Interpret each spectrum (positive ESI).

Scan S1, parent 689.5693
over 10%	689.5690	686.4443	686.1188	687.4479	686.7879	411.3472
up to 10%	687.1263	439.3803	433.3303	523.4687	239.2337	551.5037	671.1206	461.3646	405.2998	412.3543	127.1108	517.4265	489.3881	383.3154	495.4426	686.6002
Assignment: Composition C41H78NaO6+; not identified further. Retention time: 713 s.

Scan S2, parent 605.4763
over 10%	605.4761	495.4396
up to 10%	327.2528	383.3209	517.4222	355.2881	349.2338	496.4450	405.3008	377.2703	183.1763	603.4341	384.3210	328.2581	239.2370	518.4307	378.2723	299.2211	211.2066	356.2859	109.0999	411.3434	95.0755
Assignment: Likely formula C35H66O6 ([M+Na]+, ion C35H66NaO6+). This scan alone may not settle the call. (p = 0.87). Retention time: 746 s.
Fragment ions: 211.2066 C14H27O+; 239.2370 C16H31O+; 299.2211 C17H31O4+; 327.2528 C19H35O4+; 349.2338 C19H34NaO4+; 411.3434 C23H48NaO4+; 517.4222 C31H58NaO4+ (loss of C4H8O2); 605.4761 precursor

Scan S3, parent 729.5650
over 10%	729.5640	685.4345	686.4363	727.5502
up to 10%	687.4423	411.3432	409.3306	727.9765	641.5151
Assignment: Best ion formula, uncertain: C43H78NaO7+. This scan alone may not settle the call. Retention time: 717 s.

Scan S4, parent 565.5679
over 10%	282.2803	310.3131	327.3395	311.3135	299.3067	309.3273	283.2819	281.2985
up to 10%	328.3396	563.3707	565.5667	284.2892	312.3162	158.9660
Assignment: Composition C36H73N2O2+; not identified further. This scan alone may not settle the call. Retention time: 785 s.

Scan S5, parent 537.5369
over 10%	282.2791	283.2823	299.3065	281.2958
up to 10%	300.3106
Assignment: Tentatively N-[2-(hexadecanoylamino)ethyl]hexadecanamide, CCCCCCCCCCCCCCCC(=O)NCCNC(=O)CCCCCCCCCCCCCCC or a related isomer (C34H68N2O2, [M+H]+). (p = 0.68). Retention time: 716 s.
Fragment ions: 281.2958 C18H37N2+; 282.2791 C18H36NO+; 299.3065 C18H39N2O+
Possible structures for C34H68N2O2 [M+H]+ (probability): N-[2-(hexadecanoylamino)ethyl]hexadecanamide, CCCCCCCCCCCCCCCC(=O)NCCNC(=O)CCCCCCCCCCCCCCC, p=68%; none of these, p=32%

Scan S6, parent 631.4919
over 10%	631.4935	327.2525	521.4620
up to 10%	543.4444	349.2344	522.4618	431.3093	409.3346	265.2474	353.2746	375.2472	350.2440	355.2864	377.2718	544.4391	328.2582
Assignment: Best ion formula, uncertain: C37H68NaO6+. This scan alone may not settle the call. Retention time: 749 s.

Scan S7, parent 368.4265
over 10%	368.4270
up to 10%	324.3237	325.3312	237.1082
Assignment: Best ion formula, uncertain: C25H54N+. Retention time: 757 s.

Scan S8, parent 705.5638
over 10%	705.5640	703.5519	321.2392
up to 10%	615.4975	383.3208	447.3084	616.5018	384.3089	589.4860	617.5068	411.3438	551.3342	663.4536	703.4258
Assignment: Best ion formula, uncertain: C41H78NaO7+. This scan alone may not settle the call. Retention time: 736 s.

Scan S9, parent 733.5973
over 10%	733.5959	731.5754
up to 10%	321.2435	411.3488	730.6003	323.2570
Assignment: Best ion formula, uncertain: C45H81O7+. This ion alone may not settle the call. Retention time: 777 s.

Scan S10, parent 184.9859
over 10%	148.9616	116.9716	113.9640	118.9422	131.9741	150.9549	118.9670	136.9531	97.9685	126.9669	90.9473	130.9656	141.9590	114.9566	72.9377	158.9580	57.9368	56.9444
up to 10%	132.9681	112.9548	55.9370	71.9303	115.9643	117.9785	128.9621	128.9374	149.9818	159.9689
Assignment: Reads as inorganic or metal-containing ion. (p = 0.80). Retention time: 796 s.

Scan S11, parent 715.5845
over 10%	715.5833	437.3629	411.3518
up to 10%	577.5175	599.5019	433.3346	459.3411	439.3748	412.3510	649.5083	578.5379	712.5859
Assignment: Likely formula C43H80O6 ([M+Na]+, ion C43H80NaO6+). This scan alone may not settle the call. (p = 0.88). Retention time: 726 s.
Fragment ions: 437.3629 C27H49O4+; 439.3748 C25H52NaO4+; 578.5379 C39H71NaO+•; 599.5019 C37H68NaO4+; 715.5833 precursor

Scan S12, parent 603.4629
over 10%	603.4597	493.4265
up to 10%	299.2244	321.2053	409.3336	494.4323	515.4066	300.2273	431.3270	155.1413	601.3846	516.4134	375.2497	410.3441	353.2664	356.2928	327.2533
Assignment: Likely formula C35H64O6 ([M+Na]+, ion C35H64NaO6+). Likely class: Glycerolipids. This scan alone may not settle the call. (p = 0.83). Retention time: 710 s.
Fragment ions: 327.2533 C19H35O4+; 353.2664 C19H38NaO4+; 375.2497 C21H36NaO4+; 409.3336 C25H45O4+; 493.4265 C31H57O4+; 515.4066 C31H56NaO4+ (loss of C4H8O2); 603.4597 precursor

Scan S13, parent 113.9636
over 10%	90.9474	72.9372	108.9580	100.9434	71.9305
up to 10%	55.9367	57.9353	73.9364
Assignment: Reads as inorganic or metal-containing ion. (p = 0.80). Retention time: 797 s.

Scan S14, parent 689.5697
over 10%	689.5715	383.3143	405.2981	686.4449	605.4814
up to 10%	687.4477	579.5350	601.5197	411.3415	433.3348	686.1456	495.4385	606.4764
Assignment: Likely formula C41H78O6 ([M+Na]+, ion C41H78NaO6+). Retention time: 746 s.

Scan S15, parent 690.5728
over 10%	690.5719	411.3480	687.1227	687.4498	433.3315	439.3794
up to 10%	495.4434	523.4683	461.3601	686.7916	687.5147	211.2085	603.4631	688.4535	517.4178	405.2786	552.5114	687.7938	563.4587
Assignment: Best ion formula, uncertain: C41H78NaO6+. What was isolated is the M+1 isotope of that ion. Retention time: 712 s.

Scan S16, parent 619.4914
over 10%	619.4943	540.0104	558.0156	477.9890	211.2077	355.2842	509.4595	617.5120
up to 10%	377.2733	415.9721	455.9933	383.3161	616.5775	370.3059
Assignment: Best ion formula, uncertain: C36H68NaO6+. Retention time: 769 s.

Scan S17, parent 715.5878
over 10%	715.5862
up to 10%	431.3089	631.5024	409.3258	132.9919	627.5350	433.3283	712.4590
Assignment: Best ion formula, uncertain: C43H80NaO6+. This scan alone may not settle the call. Retention time: 746 s.

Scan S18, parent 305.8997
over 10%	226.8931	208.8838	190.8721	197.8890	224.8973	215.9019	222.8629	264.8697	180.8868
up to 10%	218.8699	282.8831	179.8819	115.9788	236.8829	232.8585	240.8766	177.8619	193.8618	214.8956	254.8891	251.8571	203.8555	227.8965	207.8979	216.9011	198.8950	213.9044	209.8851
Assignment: Reads as inorganic or metal-containing ion. (p = 0.80). Retention time: 798 s.

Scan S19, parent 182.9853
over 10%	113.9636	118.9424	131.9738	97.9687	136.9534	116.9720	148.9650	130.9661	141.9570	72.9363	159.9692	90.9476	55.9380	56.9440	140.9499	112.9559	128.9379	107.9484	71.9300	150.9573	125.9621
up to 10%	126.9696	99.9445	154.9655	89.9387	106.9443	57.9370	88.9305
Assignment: Reads as inorganic or metal-containing ion. (p = 0.80). Retention time: 801 s.

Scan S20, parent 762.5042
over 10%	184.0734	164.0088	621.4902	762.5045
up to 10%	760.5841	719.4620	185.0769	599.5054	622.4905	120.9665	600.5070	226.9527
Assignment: Best ion formula, uncertain: C41H74NNaO8P+. (p = 0.64). Retention time: 787 s.
Fragment ions: 164.0088 C2H8NNaO4P+; 599.5054 C39H67O4+; 621.4902 C37H68NO4P+•; 719.4620 C39H69NaO8P+ (loss of C2H5N); 762.5045 precursor

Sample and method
Source given for the study: food metagenome
MS platform: maXis
Extract: ethanol
Material: food and beverage
Method: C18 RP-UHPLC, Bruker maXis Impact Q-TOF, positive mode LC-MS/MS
Title: Global Foodomics dataset 3500
